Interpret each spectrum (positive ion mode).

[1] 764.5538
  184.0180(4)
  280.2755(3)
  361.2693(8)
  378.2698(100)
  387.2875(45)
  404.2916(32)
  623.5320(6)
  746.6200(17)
Ion formula C44H79NO7P+; adduct and structure open. A better scan would help confirm this. Eluted at 57.2 min.

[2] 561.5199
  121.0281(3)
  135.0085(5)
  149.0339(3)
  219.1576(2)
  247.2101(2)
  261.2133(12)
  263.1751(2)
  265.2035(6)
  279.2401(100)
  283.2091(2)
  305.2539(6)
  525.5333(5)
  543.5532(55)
Ion formula probably C37H69O3+. A better scan would help confirm this. Some main peaks are unassigned, so the spectrum may be mixed. Eluted at 57.8 min.

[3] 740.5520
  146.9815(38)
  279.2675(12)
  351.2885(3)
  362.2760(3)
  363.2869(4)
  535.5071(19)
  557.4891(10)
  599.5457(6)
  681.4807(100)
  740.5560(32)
C40H80NNaO7P+; most likely C40H80NO7P as [M+Na]+. No structure assigned. Class: Glycerophospholipids. Eluted at 57.4 min.
Peaks:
740.5560 precursor
681.4807 C37H71NaO7P+ (C3H9N lost)
535.5071 C35H67O3+
279.2675 C19H35O+
146.9815 C2H5NaO4P+

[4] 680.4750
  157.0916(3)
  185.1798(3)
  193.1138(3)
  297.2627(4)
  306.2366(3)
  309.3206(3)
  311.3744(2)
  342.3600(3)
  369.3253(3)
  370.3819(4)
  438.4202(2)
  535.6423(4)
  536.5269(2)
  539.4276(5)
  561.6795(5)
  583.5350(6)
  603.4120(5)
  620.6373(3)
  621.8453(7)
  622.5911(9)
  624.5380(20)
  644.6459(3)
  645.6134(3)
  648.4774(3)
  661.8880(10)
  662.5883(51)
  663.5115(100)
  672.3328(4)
Ion formula probably C42H67NO4P+. This ion alone may not settle the call. Some main peaks are unassigned, so the spectrum may be mixed. Eluted at 58.9 min.

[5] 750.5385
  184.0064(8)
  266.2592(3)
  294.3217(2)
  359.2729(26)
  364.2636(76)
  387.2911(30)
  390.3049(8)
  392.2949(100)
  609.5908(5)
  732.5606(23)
Ion formula probably C43H77NO7P+. Class: Glycerophospholipids. Eluted at 57.0 min.
Peaks:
392.2949 C27H38NO+
387.2911 C28H37N+•
364.2636 C25H34NO+
359.2729 C27H35+

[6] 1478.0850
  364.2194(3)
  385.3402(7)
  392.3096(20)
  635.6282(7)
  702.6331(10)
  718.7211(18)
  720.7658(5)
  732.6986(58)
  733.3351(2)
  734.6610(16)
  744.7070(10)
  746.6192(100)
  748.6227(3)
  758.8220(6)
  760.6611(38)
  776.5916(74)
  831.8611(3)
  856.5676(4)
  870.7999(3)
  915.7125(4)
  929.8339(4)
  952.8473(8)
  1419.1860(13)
Ion formula probably C82H156N2NaO14P2+. This ion alone may not settle the call. Some main peaks are unassigned, so the spectrum may be mixed. Eluted at 57.8 min.

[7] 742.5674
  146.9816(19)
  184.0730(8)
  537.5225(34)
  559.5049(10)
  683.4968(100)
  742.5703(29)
Ion formula probably C40H82NNaO7P+. Class: Glycerophospholipids. A better scan would help confirm this. Eluted at 57.4 min.
Peaks:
742.5703 precursor
683.4968 C37H73NaO7P+ (C3H9N lost)
537.5225 C35H69O3+
146.9816 C2H5NaO4P+

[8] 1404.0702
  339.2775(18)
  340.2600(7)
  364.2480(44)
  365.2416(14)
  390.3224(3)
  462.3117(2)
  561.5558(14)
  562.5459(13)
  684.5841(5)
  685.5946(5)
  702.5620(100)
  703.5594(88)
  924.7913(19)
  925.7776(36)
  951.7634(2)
Ion formula C78H153N2O14P2+; adduct and structure open. This ion alone may not settle the call. Some main peaks are unassigned, so the spectrum may be mixed. Eluted at 57.8 min.

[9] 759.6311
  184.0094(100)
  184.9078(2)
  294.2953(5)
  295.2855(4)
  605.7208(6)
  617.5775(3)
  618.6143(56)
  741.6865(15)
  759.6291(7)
Ion formula probably C43H88N2O6P+. A better scan would help confirm this. Some main peaks are unassigned, so the spectrum may be mixed. Eluted at 58.1 min.

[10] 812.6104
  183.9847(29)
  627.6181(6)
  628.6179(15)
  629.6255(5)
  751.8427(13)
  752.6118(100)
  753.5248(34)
Ion formula probably C46H87NO8P+. A better scan would help confirm this. Eluted at 58.5 min.

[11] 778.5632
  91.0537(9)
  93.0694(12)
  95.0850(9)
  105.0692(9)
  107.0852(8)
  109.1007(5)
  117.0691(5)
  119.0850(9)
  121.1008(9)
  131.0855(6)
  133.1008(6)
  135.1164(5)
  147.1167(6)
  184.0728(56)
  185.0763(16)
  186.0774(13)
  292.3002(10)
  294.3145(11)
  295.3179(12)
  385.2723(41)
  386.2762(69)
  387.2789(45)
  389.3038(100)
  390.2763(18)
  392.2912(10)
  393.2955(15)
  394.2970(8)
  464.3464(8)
Fragments with one fitting formula: 147.1167 C11H15+, 135.1164 C10H15+, 133.1008 C10H13+, 131.0855 C10H11+, 121.1008 C9H13+, 119.0850 C9H11+, 109.1007 C8H13+, 107.0852 C8H11+, 105.0692 C8H9+, 95.0850 C7H11+, 93.0694 C7H9+, 91.0537 C7H7+. Eluted at 57.7 min.

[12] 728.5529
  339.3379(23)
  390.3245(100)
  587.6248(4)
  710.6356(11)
Tentatively the lipid PE 36:1 (C41H80NO8P, [M+H-H2O]+). Eluted at 58.0 min.

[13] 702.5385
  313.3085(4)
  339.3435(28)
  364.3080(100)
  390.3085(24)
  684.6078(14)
Ion formula C39H77NO7P+; adduct and structure open. Class: Glycerophospholipids. A better scan would help confirm this. Eluted at 57.7 min.
Peaks:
313.3085 C20H41O2+

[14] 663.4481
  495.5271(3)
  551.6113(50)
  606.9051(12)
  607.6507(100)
Ion formula C42H64O4P+; adduct and structure open. A better scan would help confirm this. Some main peaks are unassigned, so the spectrum may be mixed. Eluted at 58.8 min.

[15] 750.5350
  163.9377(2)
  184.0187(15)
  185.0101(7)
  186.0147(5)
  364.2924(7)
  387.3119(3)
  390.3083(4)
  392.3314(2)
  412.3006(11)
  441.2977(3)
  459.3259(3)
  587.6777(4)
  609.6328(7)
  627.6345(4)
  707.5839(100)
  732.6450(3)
Ion formula C41H78NNaO7P+; adduct and structure open. A better scan would help confirm this. Some main peaks are unassigned, so the spectrum may be mixed. Eluted at 58.2 min.

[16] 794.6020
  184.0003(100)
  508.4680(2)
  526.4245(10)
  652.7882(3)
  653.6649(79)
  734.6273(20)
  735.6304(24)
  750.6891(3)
Ion formula probably C46H85NO7P+. A better scan would help confirm this. Eluted at 57.9 min.

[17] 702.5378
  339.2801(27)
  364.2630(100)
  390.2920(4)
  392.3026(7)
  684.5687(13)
Ion formula C39H77NO7P+; adduct and structure open. Class: Glycerophospholipids. A better scan would help confirm this. Eluted at 58.7 min.
Peaks:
364.2630 C25H34NO+

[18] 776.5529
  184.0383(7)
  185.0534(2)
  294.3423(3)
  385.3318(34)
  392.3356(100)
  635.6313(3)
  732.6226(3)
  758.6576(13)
Ion formula C45H79NO7P+; adduct and structure open. A better scan would help confirm this. Eluted at 58.2 min.

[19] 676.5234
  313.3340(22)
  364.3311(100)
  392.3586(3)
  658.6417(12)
C37H75NO7P+; most likely C37H74NO7P as [M+H]+. No structure assigned. A better scan would help confirm this. Eluted at 57.5 min.

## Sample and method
Source: Homo sapiens
Instrument: LTQ Orbitrap Velos
This injection: method: lipidomics, positive mode; treatment: MERS-CoV delta35 mutant infection; material: Calu-3 2B4 cells; time: 0 hours
Dataset: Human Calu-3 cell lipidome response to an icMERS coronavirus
